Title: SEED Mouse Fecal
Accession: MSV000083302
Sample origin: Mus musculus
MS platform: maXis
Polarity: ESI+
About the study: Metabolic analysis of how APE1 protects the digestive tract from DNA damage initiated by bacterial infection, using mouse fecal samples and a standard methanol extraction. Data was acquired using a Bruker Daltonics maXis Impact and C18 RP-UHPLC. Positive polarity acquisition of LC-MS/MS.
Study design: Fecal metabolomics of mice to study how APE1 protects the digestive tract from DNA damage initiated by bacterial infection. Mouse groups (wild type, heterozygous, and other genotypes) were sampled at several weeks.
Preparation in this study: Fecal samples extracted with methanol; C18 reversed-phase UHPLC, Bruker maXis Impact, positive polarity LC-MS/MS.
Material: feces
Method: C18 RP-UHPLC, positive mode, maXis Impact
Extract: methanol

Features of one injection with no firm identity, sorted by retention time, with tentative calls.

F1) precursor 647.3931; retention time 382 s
315.1946:23[C20H27O3+] 316.1956:8 330.2026:25 333.2030:57[C20H29O4+] 334.2062:11 335.2182:21[C20H31O4+] 337.1767:100[C22H25O3+] 337.2336:28[C20H33O4+] 338.1793:11 339.1906:11
Call: Best ion formula, uncertain: C40H55O7+. This ion alone may not settle the call.

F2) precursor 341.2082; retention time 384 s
93.0704:5 95.0848:8[C7H11+] 121.0995:7 135.1147:5 159.1168:4[C12H15+] 278.2445:11 323.1966:100[C20H28NaO2+ loss of H2O] 324.1996:15 339.1929:58 341.2090:35[C20H30NaO3+ (precursor)]
Call: Ion C20H30NaO3+, likely [M+Na]+ of C20H30O3; structure open. This scan alone may not settle the call.

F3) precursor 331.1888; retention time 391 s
133.1004:12 159.1151:25[C12H15+] 169.1005:17[C13H13+] 201.1268:12[C14H17O+] 203.1038:17 211.1478:23[C16H19+] 253.1947:100[C19H25+ loss of CH2O4] 269.1896:12[C19H25O+ loss of CH2O3] 305.1503:35 331.1883:16[C20H27O4+ (precursor)]
Call: Best ion formula, uncertain: C20H27O4+.

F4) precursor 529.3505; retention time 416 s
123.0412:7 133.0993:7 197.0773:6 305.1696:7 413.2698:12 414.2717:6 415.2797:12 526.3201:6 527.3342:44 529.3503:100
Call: Best ion formula, uncertain: C30H50NaO6+. This scan alone may not settle the call.

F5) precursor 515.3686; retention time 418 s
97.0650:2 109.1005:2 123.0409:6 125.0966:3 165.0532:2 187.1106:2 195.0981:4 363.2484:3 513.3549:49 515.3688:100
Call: Best ion formula, uncertain: C30H52NaO5+.

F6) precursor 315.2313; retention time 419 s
109.0994:20 117.0693:13[C9H9+] 123.1161:16[C9H15+] 131.0845:39[C10H11+] 133.1002:100 147.1172:21 173.1319:23[C13H17+] 185.1324:18[C14H17+] 199.1466:19[C15H19+] 255.2095:36[C19H27+ loss of C2H4O2]
Call: Tentatively Methyl dehydroabietate, COC(=O)C1(C)CCCC2(C)c3ccc(C(C)C)cc3CCC12 (C21H30O2, [M+H]+).
Ranked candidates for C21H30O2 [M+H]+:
- 63% Methyl dehydroabietate, COC(=O)C1(C)CCCC2(C)c3ccc(C(C)C)cc3CCC12
- 7% COC(=O)C1(C)CCCC(C)=C1CCc1cccc(C(C)C)c1
- 30% other

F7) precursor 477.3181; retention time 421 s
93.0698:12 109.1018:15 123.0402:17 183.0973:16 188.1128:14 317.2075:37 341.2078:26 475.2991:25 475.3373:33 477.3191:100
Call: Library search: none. Formula: undetermined. Low-mass fragments fit 93.0698 C7H9+.

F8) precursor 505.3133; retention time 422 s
104.1069:3 184.0722:3 209.0773:3[C9H14NaO4+] 211.0925:71[C9H16NaO4+] 212.0959:8 317.2086:42 318.2092:6 319.2249:5[C20H31O3+] 503.3329:23 505.3122:100[C27H46NaO7+ (precursor)]
Call: Best ion formula, uncertain: C27H46NaO7+.

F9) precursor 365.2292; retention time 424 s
95.0853:8[C7H11+] 121.1012:9[C9H13+] 123.0777:6[C6H12NaO+] 133.0988:6 137.0974:8 151.1095:7 173.1310:6[C13H17+] 239.1434:5 363.2531:13 365.2296:100[C19H34NaO5+ (precursor)]
Call: Best ion formula, uncertain: C19H34NaO5+. This ion alone may not settle the call.

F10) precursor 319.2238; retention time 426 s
121.1013:8[C9H13+] 123.0791:8[C8H11O+] 131.0824:10 133.1003:14 145.1003:10[C11H13+] 149.0935:10[C8H14NaO+] 151.1124:10 271.2026:9[C17H28NaO+ loss of CH4O2] 317.2073:12 319.2223:100[C18H32NaO3+ (precursor)]
Call: Best ion formula, uncertain: C18H32NaO3+.

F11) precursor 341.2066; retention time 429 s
117.0682:20 131.0838:40 133.1004:48 143.0850:25[C11H11+] 159.1156:78[C12H15+] 173.1306:61[C13H17+] 185.1308:25[C14H17+] 255.2117:12 301.2146:11[C20H29O2+ loss of HNaO] 341.2061:100[C20H30NaO3+ (precursor)]
Call: Best ion formula, uncertain: C20H30NaO3+. This spectrum alone may not be enough to confirm it.

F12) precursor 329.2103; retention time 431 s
145.0634:3 157.0644:6[C11H9O+] 171.0792:21[C12H11O+] 187.1108:100[C13H15O+] 188.1142:11 199.1105:11[C14H15O+] 209.1312:4 213.1265:25[C15H17O+] 227.1418:13[C16H19O+] 269.1889:7[C19H25O+ loss of C2H4O2]
Call: Tentatively methyl 7-oxodehydroabietate, COC(=O)C1(C)CCCC2(C)c3ccc(C(C)C)cc3C(=O)CC12 (C21H28O3, [M+H]+). Likely class: Prenol lipids.
Ranked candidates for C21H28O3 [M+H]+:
- 54% methyl 7-oxodehydroabietate, COC(=O)C1(C)CCCC2(C)c3ccc(C(C)C)cc3C(=O)CC12
- 4% Cc1c(C(C)C)ccc2c1C(=O)CC1C(C)(C(=O)O)CCCC21C
- 42% other

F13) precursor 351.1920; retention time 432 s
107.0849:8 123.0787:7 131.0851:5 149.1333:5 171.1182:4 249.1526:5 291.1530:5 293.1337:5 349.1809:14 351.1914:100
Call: Ion C21H28NaO3+, likely [M+Na]+ of C21H28O3; structure open.

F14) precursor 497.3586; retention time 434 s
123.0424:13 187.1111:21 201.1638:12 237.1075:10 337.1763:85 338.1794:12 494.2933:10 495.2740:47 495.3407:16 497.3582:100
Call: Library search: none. Formula: undetermined.

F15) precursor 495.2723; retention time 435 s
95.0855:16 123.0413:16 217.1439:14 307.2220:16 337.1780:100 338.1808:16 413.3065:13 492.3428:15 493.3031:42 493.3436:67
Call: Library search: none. Formula: undetermined. Low-mass fragments fit 95.0855 C7H11+.

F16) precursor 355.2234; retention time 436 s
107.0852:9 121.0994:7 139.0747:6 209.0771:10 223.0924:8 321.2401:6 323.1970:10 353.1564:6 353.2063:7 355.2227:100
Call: Best ion formula, uncertain: C21H32NaO3+.

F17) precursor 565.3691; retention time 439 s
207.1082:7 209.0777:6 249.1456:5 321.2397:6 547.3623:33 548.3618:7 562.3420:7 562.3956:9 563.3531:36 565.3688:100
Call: Best ion formula, uncertain: C30H54NaO8+.

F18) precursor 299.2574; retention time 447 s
81.0700:61[C6H9+] 93.0695:47[C7H9+] 95.0856:100[C7H11+] 105.0698:42[C8H9+] 109.1006:88[C8H13+] 119.0837:45 123.1152:58[C9H15+] 133.1000:69 147.1160:56[C11H15+] 161.1304:46
Call: Tentatively the lipid FA 18:1;O (C18H34O3, [M+H]+).

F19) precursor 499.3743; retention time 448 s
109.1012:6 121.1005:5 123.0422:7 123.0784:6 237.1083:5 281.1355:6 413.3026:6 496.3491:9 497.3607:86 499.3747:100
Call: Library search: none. Formula: undetermined. Low-mass fragments fit 121.1005 C9H13+, 109.1012 C8H13+.

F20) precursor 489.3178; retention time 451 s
123.0391:13 161.1301:13 195.0981:44[C9H16NaO3+] 209.0772:17[C9H14NaO4+] 317.2097:29[C20H29O3+] 319.2213:17[C18H32NaO3+] 335.2175:40[C18H32NaO4+] 339.1835:11 487.3385:99 489.3179:100[C27H46NaO6+ (precursor)]
Call: Best ion formula, uncertain: C27H46NaO6+.

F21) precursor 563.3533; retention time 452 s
181.0842:6[C10H13O3+] 187.1096:4 209.0756:6 223.0928:5[C10H16NaO4+] 249.1448:10[C13H22NaO3+] 277.1737:5 319.2267:9[C20H31O3+] 335.2163:5[C18H32NaO4+] 561.3361:26 563.3543:100[C30H52NaO8+ (precursor)]
Call: Best ion formula, uncertain: C30H52NaO8+.

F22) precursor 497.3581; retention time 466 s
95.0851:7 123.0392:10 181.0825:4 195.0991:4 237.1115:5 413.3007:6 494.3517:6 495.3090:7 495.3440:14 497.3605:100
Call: Best ion formula, uncertain: C30H50NaO4+.

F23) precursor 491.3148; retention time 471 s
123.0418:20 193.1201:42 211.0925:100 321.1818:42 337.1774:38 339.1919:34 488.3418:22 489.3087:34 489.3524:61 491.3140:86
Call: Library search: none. Formula: undetermined.

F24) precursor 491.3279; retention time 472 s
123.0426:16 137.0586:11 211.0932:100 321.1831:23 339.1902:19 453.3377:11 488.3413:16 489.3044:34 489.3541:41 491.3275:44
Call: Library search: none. Formula: undetermined.

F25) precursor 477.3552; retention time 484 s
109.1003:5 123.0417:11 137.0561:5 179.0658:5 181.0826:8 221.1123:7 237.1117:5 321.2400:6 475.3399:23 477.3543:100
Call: Best ion formula, uncertain: C29H49O5+.

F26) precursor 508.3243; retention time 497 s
264.2682:47[C18H34N+] 265.2673:9 306.2789:15[C20H36NO+] 324.2882:8[C20H38NO2+] 388.2812:17 389.2851:6 426.3213:11[C24H44NO5+ loss of C2H3NaO2] 448.3030:100 449.3069:31 508.3240:64[C26H47NNaO7+ (precursor)]
Call: Tentatively [(2S,3S,4R)-2-acetamido-3,4-diacetyloxyoctadecyl] acetate, CCCCCCCCCCCCCCC(OC(C)=O)C(OC(C)=O)C(COC(C)=O)NC(C)=O or a related isomer (C26H47NO7, [M+Na]+). Likely class: Carboxylic acids and derivatives.
Ranked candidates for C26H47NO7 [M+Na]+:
- 33% [(2S,3S,4R)-2-acetamido-3,4-diacetyloxyoctadecyl] acetate, CCCCCCCCCCCCCCC(OC(C)=O)C(OC(C)=O)C(COC(C)=O)NC(C)=O
- 7% CC(=O)NC(COC(C)=O)C(OC(C)=O)C(CCCCCCCCCCCC(C)C)OC(C)=O (in silico)
- 5% [(2R,3R,6S)-2-acetamido-3,6-diacetyloxyoctadecyl] acetate, CCCCCCCCCCCCC(CCC(OC(C)=O)C(COC(C)=O)NC(C)=O)OC(C)=O
- 55% other

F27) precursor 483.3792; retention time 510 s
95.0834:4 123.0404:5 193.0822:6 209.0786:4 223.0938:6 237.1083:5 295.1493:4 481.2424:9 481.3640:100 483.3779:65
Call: Best ion formula, uncertain: C30H52NaO3+.

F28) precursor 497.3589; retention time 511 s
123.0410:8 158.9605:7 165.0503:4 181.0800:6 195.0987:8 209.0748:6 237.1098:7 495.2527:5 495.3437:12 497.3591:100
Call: Best ion formula, uncertain: C30H50NaO4+.

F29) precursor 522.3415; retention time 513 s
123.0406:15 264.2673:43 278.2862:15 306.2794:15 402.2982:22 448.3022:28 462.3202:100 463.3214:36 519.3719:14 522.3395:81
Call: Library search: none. Formula: undetermined. Precursor loses C2H4O2 to 462.3202.

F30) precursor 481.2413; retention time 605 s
121.0614:46[C6H10NaO+] 123.0409:100[C5H8NaO2+] 137.0577:46 179.0675:49[C8H12NaO3+] 181.0815:57 193.0825:39[C9H14NaO3+] 195.0958:47 223.0928:51[C10H16NaO4+] 237.1098:69 295.1548:38
Call: Best ion formula, uncertain: C23H38NaO9+. This ion alone may not settle the call.
